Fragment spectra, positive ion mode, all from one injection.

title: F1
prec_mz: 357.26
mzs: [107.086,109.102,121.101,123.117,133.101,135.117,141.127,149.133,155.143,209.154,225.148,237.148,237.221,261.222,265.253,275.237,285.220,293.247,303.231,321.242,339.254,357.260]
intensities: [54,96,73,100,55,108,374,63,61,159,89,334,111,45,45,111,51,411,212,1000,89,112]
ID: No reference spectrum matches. No formula scored well. Small ions: 155.143 C10H19O+, 149.133 C11H17+, 141.127 C9H17O+, 135.117 C10H15+, 133.101 C10H13+, 123.117 C9H15+, 121.101 C9H13+, 109.102 C8H13+, 107.086 C8H11+. Observed at 5.3 min.

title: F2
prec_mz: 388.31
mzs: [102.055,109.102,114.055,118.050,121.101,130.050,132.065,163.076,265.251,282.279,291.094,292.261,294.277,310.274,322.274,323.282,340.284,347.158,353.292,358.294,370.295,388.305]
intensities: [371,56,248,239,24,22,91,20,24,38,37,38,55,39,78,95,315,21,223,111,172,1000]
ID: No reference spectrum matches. No formula scored well. Small ions: 132.065 C5H10NO3+, 130.050 C5H8NO3+, 121.101 C9H13+, 118.050 C4H8NO3+, 114.055 C5H8NO2+, 109.102 C8H13+, 102.055 C4H8NO2+. Observed at 5.3 min.

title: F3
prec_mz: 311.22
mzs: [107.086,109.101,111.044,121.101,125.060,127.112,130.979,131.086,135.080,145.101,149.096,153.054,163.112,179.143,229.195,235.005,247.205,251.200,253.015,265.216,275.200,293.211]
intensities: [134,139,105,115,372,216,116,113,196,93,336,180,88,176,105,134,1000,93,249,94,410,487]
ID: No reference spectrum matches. No formula scored well. Small ions: 163.112 C11H15O+, 153.054 C8H9O3+, 149.096 C10H13O+, 135.080 C9H11O+, 127.112 C8H15O+, 125.060 C7H9O2+, 121.101 C9H13+, 111.044 C6H7O2+, 109.101 C8H13+, 107.086 C8H11+. Observed at 5.3 min.

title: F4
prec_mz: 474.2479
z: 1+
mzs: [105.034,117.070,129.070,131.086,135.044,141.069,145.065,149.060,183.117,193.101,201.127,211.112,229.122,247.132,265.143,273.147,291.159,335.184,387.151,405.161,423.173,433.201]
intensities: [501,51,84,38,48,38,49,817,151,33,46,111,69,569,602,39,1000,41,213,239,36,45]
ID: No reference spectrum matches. No formula scored well. Small ions: 129.070 C10H9+, 117.070 C9H9+. Observed at 5.4 min.

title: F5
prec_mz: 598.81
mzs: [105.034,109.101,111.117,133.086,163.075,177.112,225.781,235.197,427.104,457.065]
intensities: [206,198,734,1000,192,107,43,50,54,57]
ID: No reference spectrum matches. No formula scored well. Small ions: 133.086 C6H13O3+, 111.117 C8H15+, 109.101 C8H13+. Often a marker: 133.086 (polyethylene glycol unit); isomers are possible. Observed at 5.5 min.

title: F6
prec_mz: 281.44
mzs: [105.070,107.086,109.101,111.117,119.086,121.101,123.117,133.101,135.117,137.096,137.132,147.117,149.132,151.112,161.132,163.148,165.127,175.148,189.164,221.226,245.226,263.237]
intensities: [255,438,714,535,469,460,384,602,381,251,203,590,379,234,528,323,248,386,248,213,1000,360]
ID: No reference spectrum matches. No formula scored well. Observed at 5.5 min.

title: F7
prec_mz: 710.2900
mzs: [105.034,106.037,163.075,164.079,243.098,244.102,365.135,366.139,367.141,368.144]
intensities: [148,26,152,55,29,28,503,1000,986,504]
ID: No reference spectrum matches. No formula scored well. Observed at 5.5 min.

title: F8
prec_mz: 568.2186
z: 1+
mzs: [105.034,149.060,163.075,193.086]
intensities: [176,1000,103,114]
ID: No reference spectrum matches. No formula scored well. Observed at 5.5 min.

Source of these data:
The study covers: Homo sapiens, Felis catus
Instrument: qExactive
Study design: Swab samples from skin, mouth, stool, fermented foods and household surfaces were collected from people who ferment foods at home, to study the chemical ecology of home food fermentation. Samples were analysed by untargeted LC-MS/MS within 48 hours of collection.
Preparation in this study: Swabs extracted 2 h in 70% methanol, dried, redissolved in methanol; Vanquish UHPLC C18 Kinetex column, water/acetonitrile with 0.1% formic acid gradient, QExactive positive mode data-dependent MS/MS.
Extract: 70% methanol swab extract
Method: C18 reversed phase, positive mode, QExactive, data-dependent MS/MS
Study: Fermentation Festival Samples GNPS
